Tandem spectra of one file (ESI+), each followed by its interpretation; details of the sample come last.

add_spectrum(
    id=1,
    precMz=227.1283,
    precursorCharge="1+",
    ms2=[(227.128, 100, "C12H19O4+ precursor"), (209.154, 48), (121.101, 33), (123.081, 26), (181.159, 25), (107.086, 25, "C8H11+"), (209.118, 22, "C12H17O3+"), (109.102, 21, "C8H13+"), (173.133, 20), (137.096, 20, "C9H13O+"), (95.086, 20, "C7H11+"), (133.102, 18, "C10H13+"), (191.143, 17), (171.066, 16, "C8H11O4+"), (139.112, 15, "C9H15O+"), (109.065, 15, "C7H9O+"), (167.107, 14, "C10H15O2+"), (135.117, 14, "C10H15+"), (191.107, 13, "C12H15O2+"), (163.149, 13), (153.091, 13, "C9H13O2+"), (181.123, 13, "C11H17O2+")]
)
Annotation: Ion C12H19O4+, likely [M+H]+ of C12H18O4; structure open. It comes off at 493 s.

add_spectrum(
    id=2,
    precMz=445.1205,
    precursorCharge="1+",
    ms2=[(359.029, 100), (91.058, 68, "C4H11S+"), (167.056, 34), (445.120, 28, "C20H26KN2O5S+ precursor"), (342.999, 15), (225.043, 15, "C11H10KN2O+"), (149.045, 14, "C5H9O5+"), (107.086, 14, "C8H11+"), (123.081, 13), (95.086, 12, "C7H11+"), (109.102, 12, "C8H13+"), (133.101, 11, "C10H13+"), (121.101, 10), (85.065, 10, "C5H9O+"), (123.117, 10, "C9H15+"), (81.070, 10, "C6H9+"), (105.070, 10, "C8H9+"), (109.065, 10, "C7H9O+"), (83.086, 9, "C6H11+"), (429.090, 9, "C19H22KN2O5S+"), (93.070, 8, "C7H9+"), (145.102, 6, "C11H13+")]
)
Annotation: Ion formula probably C20H26KN2O5S+. It comes off at 656 s.

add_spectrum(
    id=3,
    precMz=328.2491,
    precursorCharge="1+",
    ms2=[(158.118, 100, "C8H16NO2+"), (176.129, 42, "C8H18NO3+"), (328.249, 37, "C18H34NO4+ precursor"), (140.107, 31, "C8H14NO+"), (275.165, 15), (310.238, 14, "C18H32NO3+"), (123.081, 12), (293.176, 12), (311.188, 9), (229.160, 8, "C16H21O+"), (95.086, 8, "C7H11+"), (141.091, 7, "C8H13O2+"), (89.060, 7), (253.145, 7), (149.097, 6, "C10H13O+"), (155.107, 6, "C9H15O2+"), (236.101, 6), (247.170, 6, "C16H23O2+"), (99.081, 6, "C6H11O+"), (81.070, 5, "C6H9+"), (107.086, 5, "C8H11+"), (109.101, 5, "C8H13+")]
)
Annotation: Likely CC(C)CC1NC(=O)CCCCCCCC(C)OC(=O)CC1O or a close isomer (C18H33NO4, [M+H]+). It comes off at 542 s.

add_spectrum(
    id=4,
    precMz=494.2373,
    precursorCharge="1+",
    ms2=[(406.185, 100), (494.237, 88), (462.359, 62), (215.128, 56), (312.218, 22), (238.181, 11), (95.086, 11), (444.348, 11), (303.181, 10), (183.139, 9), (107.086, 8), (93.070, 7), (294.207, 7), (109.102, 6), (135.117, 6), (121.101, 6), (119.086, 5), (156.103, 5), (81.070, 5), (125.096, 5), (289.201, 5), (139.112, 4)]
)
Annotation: Low-mass fragments fit 135.117 C10H15+, 119.086 C9H11+, 109.102 C8H13+, 107.086 C8H11+, 95.086 C7H11+, 93.070 C7H9+, 81.070 C6H9+. It comes off at 554 s.

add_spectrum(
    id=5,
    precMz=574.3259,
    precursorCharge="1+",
    ms2=[(313.275, 100, "C19H37O3+"), (239.238, 26, "C16H31O+"), (95.086, 15, "C7H11+"), (109.102, 13, "C8H13+"), (81.070, 11, "C6H9+"), (83.086, 10, "C6H11+"), (331.286, 9, "C19H39O4+"), (123.117, 8, "C9H15+"), (104.107, 8), (85.101, 7, "C6H13+"), (97.101, 6, "C7H13+"), (107.086, 4), (257.249, 4), (539.290, 3), (93.070, 3)]
)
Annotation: Tentatively the lipid SQMG 16:0 (C25H48O11S, [M+NH4]+). It comes off at 612 s.

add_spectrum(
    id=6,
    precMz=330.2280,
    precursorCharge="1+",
    ms2=[(219.139, 100, "C14H19O2+"), (123.081, 73), (277.181, 62, "C17H25O3+"), (295.191, 41, "C17H27O4+"), (227.128, 36, "C12H19O4+"), (177.128, 35, "C12H17O+"), (97.065, 32, "C6H9O+"), (123.117, 28, "C9H15+"), (107.086, 27, "C8H11+"), (109.101, 26, "C8H13+"), (95.050, 25, "C6H7O+"), (127.076, 24, "C7H11O2+"), (159.117, 24, "C12H15+"), (165.128, 23, "C11H17O+"), (237.149, 21, "C14H21O3+"), (125.096, 20, "C8H13O+"), (109.065, 20, "C7H9O+"), (295.156, 18), (113.060, 17, "C6H9O2+"), (121.101, 16), (183.138, 16, "C11H19O2+"), (137.096, 16, "C9H13O+")]
)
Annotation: Ion formula probably C17H32NO5+. It comes off at 464 s.

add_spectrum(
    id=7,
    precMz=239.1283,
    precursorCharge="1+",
    ms2=[(179.107, 100, "C11H15O2+"), (221.154, 100), (123.081, 90), (89.060, 89, "C4H9O2+"), (163.076, 66, "C10H11O2+"), (105.034, 61, "C7H5O+"), (95.049, 60, "C6H7O+"), (197.081, 59, "C10H13O4+"), (109.101, 50, "C8H13+"), (95.086, 50, "C7H11+"), (107.086, 43, "C8H11+"), (121.101, 42), (133.086, 41, "C6H13O3+"), (239.127, 41, "C13H19O4+ precursor"), (161.096, 39, "C11H13O+"), (119.086, 37, "C9H11+"), (163.112, 36, "C11H15O+"), (221.118, 36, "C13H17O3+"), (137.096, 36, "C9H13O+"), (133.102, 36, "C10H13+"), (93.070, 35, "C7H9+"), (181.086, 34, "C10H13O3+")]
)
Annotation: Ion C13H19O4+, likely [M+H]+ of C13H18O4; structure open. It comes off at 449 s.

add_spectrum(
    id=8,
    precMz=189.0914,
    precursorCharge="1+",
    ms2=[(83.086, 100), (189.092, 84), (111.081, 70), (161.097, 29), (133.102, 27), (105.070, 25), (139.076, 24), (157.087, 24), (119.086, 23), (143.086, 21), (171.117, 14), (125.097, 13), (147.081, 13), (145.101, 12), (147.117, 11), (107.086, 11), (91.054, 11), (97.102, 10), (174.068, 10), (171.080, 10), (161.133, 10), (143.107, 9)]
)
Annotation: The ion is C12H13O2+. It comes off at 490 s.

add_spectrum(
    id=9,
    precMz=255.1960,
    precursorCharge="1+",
    ms2=[(214.127, 100), (237.186, 66, "C15H25O2+"), (102.001, 54), (219.175, 43, "C15H23O+"), (125.096, 41, "C8H13O+"), (121.101, 39), (191.180, 38, "C14H23+"), (137.096, 36, "C9H13O+"), (195.138, 28, "C12H19O2+"), (135.117, 27, "C10H15+"), (107.086, 27, "C8H11+"), (109.102, 26, "C8H13+"), (123.117, 22, "C9H15+"), (95.086, 20, "C7H11+"), (161.133, 19, "C12H17+"), (123.081, 17), (151.112, 17, "C10H15O+"), (163.149, 16, "C12H19+"), (149.133, 15, "C11H17+"), (201.164, 15, "C15H21+"), (83.086, 13, "C6H11+"), (133.102, 13, "C10H13+")]
)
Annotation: The ion is C15H27O3+. It comes off at 568 s.

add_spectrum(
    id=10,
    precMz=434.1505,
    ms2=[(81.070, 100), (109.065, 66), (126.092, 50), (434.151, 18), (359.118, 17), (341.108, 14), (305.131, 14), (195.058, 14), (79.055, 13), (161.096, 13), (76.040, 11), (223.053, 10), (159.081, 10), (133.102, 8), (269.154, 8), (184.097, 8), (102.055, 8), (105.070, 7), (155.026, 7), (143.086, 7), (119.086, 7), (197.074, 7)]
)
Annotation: Precursor loses C2H5NO2 to 359.118. Low-mass fragments fit 133.102 C10H13+, 126.092 C7H12NO+, 119.086 C9H11+, 109.065 C7H9O+, 105.070 C8H9+, 102.055 C4H8NO2+, 81.070 C6H9+, 79.055 C6H7+, 76.040 C2H6NO2+. It comes off at 450 s.

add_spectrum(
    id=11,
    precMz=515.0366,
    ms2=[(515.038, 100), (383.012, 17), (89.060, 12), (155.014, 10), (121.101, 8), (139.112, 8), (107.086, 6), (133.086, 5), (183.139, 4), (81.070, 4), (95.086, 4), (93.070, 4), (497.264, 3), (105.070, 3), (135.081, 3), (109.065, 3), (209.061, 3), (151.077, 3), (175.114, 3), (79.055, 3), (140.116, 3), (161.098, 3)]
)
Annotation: Low-mass fragments fit 139.112 C9H15O+, 135.081 C9H11O+, 133.086 C6H13O3+, 109.065 C7H9O+, 107.086 C8H11+, 105.070 C8H9+, 95.086 C7H11+, 93.070 C7H9+, 89.060 C4H9O2+, 81.070 C6H9+, 79.055 C6H7+. It comes off at 501 s.

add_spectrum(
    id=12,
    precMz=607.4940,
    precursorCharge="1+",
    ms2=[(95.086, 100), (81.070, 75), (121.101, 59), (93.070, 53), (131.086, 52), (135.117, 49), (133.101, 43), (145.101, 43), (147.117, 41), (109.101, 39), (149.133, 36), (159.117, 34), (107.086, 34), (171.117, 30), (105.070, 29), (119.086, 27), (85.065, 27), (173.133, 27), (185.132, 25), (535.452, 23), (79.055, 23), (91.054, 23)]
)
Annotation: Candidate ion formulas, none certain: C37H67O6+ (92% of fragment height). The first would be C37H66O6 as [M+H]+. Assuming C37H67O6+: fragments: 535.452 C37H59O2+, 185.132 C14H17+, 173.133 C13H17+, 171.117 C13H15+, 159.117 C12H15+, 149.133 C11H17+, 147.117 C11H15+, 145.101 C11H13+, 135.117 C10H15+, 133.101 C10H13+, 131.086 C10H11+, 119.086 C9H11+, 109.101 C8H13+, 107.086 C8H11+, 105.070 C8H9+, 95.086 C7H11+, 93.070 C7H9+, 91.054 C7H7+, 85.065 C5H9O+, 81.070 C6H9+, 79.055 C6H7+. It comes off at 549 s.

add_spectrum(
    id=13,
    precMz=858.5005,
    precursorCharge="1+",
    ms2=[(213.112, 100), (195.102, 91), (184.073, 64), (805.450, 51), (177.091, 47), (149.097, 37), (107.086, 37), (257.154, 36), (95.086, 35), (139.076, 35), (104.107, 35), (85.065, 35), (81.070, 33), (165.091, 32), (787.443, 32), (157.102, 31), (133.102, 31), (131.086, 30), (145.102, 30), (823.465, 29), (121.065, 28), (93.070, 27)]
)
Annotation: Precursor loses H2O + NH3 to 823.465. Low-mass fragments fit 157.102 C12H13+, 149.097 C10H13O+, 145.102 C11H13+, 139.076 C8H11O2+, 133.102 C10H13+, 131.086 C10H11+, 121.065 C8H9O+, 107.086 C8H11+, 104.107 C5H14NO+, 95.086 C7H11+, 93.070 C7H9+, 85.065 C5H9O+, 81.070 C6H9+. It comes off at 659 s.

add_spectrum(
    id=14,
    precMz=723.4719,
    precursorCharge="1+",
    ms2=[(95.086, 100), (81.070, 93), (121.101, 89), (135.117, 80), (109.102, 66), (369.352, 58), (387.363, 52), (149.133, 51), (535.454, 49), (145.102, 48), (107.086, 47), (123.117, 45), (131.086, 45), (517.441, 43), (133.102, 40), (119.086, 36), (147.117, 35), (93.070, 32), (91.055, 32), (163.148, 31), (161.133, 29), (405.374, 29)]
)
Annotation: Low-mass fragments fit 163.148 C12H19+, 161.133 C12H17+, 149.133 C11H17+, 147.117 C11H15+, 145.102 C11H13+, 135.117 C10H15+, 133.102 C10H13+, 131.086 C10H11+, 123.117 C9H15+, 119.086 C9H11+, 109.102 C8H13+, 107.086 C8H11+, 95.086 C7H11+, 93.070 C7H9+, 91.055 C7H7+, 81.070 C6H9+. It comes off at 468 s.

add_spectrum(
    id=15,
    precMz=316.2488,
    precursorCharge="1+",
    ms2=[(213.149, 100, "C12H21O3+"), (281.174, 92), (263.165, 79), (195.138, 54), (97.065, 52, "C6H9O+"), (155.107, 52, "C9H15O2+"), (249.149, 52), (109.101, 50, "C8H13+"), (95.086, 49, "C7H11+"), (284.092, 48), (235.170, 40, "C15H23O2+"), (123.081, 40), (113.060, 39, "C6H9O2+"), (253.180, 36, "C15H25O3+"), (137.096, 36, "C9H13O+"), (121.101, 35), (111.044, 34, "C6H7O2+"), (109.065, 34, "C7H9O+"), (107.086, 33, "C8H11+"), (271.191, 32, "C15H27O4+"), (81.070, 28, "C6H9+"), (111.081, 27, "C7H11O+")]
)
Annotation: Ion formula probably C17H34NO4+. It comes off at 461 s.

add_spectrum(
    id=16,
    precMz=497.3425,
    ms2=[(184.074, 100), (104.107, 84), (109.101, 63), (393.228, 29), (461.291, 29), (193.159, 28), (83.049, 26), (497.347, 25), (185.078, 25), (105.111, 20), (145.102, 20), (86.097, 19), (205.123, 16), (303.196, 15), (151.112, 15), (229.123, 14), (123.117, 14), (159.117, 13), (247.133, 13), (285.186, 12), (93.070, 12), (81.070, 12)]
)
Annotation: Ion formula probably C24H51NO7P+. The selected precursor is its M+1 isotope peak. It comes off at 618 s.

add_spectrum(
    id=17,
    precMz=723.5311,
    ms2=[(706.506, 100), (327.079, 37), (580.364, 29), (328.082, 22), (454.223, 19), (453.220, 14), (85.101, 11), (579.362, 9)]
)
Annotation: Precursor loses NH3 to 706.506. Low-mass fragments fit 85.101 C6H13+. It comes off at 671 s.

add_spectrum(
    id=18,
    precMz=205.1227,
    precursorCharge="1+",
    ms2=[(205.123, 100, "C13H17O2+ precursor"), (149.024, 89), (145.102, 22, "C11H13+"), (85.029, 22, "C4H5O2+"), (159.117, 18, "C12H15+"), (163.112, 16, "C11H15O+"), (187.112, 12, "C13H15O+"), (121.101, 11), (119.086, 11, "C9H11+"), (149.060, 9, "C9H9O2+"), (107.086, 7, "C8H11+"), (131.086, 7, "C10H11+"), (105.070, 6, "C8H9+"), (173.096, 6, "C12H13O+"), (147.117, 6, "C11H15+"), (117.070, 5, "C9H9+"), (159.081, 5, "C11H11O+"), (169.101, 5, "C13H13+"), (177.127, 5, "C12H17O+"), (91.055, 5, "C7H7+"), (109.065, 5, "C7H9O+"), (121.065, 5, "C8H9O+")]
)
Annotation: The ion is C13H17O2+. It comes off at 476 s.

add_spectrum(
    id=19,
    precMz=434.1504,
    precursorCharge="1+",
    ms2=[(219.058, 100, "C13H12ClO+"), (251.144, 61, "C18H19O+"), (304.147, 56, "C18H23ClNO+"), (81.070, 50, "C6H9+"), (109.065, 48, "C7H9O+"), (211.112, 35, "C15H15O+"), (126.092, 31, "C7H12NO+"), (191.062, 30, "C12H12Cl+"), (76.040, 29, "C2H6NO2+"), (102.055, 27, "C4H8NO2+"), (362.153, 25, "C20H25ClNO3+"), (287.121, 24, "C18H20ClO+"), (259.126, 22, "C17H20Cl+"), (133.102, 16, "C10H13+"), (79.055, 16, "C6H7+"), (245.074, 16, "C12H17Cl2N+•"), (380.162, 14, "C20H27ClNO4+"), (219.095, 13, "C14H16Cl+"), (323.097, 12, "C18H21Cl2O+"), (217.079, 12, "C14H14Cl+"), (97.065, 12, "C6H9O+"), (107.086, 12, "C8H11+")]
)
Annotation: Ion formula probably C20H30Cl2NO5+. It comes off at 530 s.

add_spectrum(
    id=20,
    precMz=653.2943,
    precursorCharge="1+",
    ms2=[(653.292, 100, "C34H46NaO11+ precursor"), (531.273, 64, "C31H40NaO6+"), (549.285, 50), (421.201, 14), (635.283, 7, "C34H44NaO10+"), (107.086, 6, "C8H11+"), (81.070, 6, "C6H9+"), (121.102, 6), (109.101, 6, "C8H13+"), (97.065, 5, "C6H9O+"), (161.133, 5, "C12H17+"), (541.643, 5), (95.085, 4, "C7H11+"), (83.086, 4, "C6H11+"), (635.812, 4), (509.252, 4, "C28H38NaO7+"), (231.140, 4), (80.061, 4), (119.086, 4, "C9H11+"), (149.095, 4), (247.054, 4)]
)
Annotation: Ion C34H46NaO11+, likely [M+Na]+ of C34H46O11; structure open. It comes off at 576 s.

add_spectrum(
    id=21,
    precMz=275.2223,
    ms2=[(95.086, 100, "C7H11+"), (151.149, 64, "C11H19+"), (169.159, 57, "C11H21O+"), (109.102, 57, "C8H13+"), (97.101, 37, "C7H13+"), (81.070, 33, "C6H9+"), (89.060, 27), (257.154, 25), (107.071, 23, "C4H11O3+"), (257.117, 18), (119.086, 15, "C9H11+"), (85.065, 14, "C5H9O+"), (161.096, 14), (121.102, 13), (123.081, 13), (111.117, 13, "C8H15+"), (159.117, 13, "C12H15+"), (133.102, 13, "C10H13+"), (215.107, 12), (229.123, 12), (157.102, 12), (215.145, 11)]
)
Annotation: Ion C15H31O4+, likely [M+H]+ of C15H30O4; structure open. It comes off at 495 s.

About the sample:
Source given for the study: environmental samples
Instrument: Q Exactive
Material: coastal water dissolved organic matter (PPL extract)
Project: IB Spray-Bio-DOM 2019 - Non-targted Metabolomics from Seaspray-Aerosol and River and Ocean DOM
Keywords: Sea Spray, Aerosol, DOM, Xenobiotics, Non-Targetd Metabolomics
